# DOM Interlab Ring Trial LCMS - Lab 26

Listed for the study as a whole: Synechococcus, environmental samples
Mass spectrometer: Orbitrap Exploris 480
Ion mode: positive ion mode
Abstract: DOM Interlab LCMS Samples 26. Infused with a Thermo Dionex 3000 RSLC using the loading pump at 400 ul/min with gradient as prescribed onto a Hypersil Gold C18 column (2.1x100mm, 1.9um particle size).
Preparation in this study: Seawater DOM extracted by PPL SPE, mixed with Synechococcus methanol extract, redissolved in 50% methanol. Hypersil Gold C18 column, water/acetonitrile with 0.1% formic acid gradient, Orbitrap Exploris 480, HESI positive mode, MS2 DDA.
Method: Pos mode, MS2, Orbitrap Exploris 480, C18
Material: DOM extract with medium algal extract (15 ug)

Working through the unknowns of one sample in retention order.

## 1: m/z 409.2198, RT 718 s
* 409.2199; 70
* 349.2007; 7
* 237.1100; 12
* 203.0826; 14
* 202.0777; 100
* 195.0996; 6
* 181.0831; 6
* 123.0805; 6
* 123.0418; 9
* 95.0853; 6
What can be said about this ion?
Tentative composition C20H34NaO7+. This scan alone may not settle the call.

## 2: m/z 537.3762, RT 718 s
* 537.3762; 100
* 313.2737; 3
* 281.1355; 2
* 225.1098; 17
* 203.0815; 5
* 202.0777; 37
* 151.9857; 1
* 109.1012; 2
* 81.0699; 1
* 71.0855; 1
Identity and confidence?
Ion formula C29H54NaO7+; adduct and structure open. This ion alone may not settle the call.

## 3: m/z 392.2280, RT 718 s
* 203.0813; 17
* 202.0777; 100
* 123.0805; 7 = C8H11O+
* 115.0754; 6 = C6H11O2+
* 113.0598; 9 = C6H9O2+
* 109.0648; 9 = C7H9O+
* 101.0596; 6 = C5H9O2+
* 99.0441; 7 = C5H7O2+
* 97.0649; 12 = C6H9O+
* 95.0857; 4
Identity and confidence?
Tentative composition C18H34NO8+. This ion alone may not settle the call.

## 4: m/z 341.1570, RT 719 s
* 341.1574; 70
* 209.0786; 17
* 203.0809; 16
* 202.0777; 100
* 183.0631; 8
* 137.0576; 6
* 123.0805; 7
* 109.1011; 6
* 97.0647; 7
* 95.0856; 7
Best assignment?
Tentative composition C15H26NaO7+. This spectrum alone may not be enough to confirm it.

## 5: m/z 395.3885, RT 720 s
* 395.3873; 22 = C26H51O2+ (precursor)
* 202.0777; 100
* 151.1483; 27 = C11H19+
* 137.1324; 22 = C10H17+
* 123.1168; 30 = C9H15+
* 111.1168; 37 = C8H15+
* 109.1011; 46 = C8H13+
* 97.1011; 31 = C7H13+
* 83.0855; 41 = C6H11+
* 69.0698; 62 = C5H9+
Identity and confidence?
C26H51O2+; most likely C26H50O2 as [M+H]+. No structure assigned.

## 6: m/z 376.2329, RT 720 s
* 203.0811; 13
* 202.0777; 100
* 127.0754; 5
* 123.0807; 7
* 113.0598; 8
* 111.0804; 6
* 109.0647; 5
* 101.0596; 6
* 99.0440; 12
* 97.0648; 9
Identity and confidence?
Tentative composition C18H34NO7+. This ion alone may not settle the call.

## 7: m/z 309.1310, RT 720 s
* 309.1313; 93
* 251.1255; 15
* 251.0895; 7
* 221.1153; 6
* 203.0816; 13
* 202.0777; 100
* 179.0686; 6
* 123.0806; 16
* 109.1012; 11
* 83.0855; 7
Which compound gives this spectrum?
Tentative composition C14H22NaO6+.

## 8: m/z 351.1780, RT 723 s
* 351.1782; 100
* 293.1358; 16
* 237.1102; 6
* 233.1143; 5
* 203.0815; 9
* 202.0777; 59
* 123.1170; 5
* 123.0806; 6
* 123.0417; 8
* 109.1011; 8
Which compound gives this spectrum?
Tentative composition C17H28NaO6+.
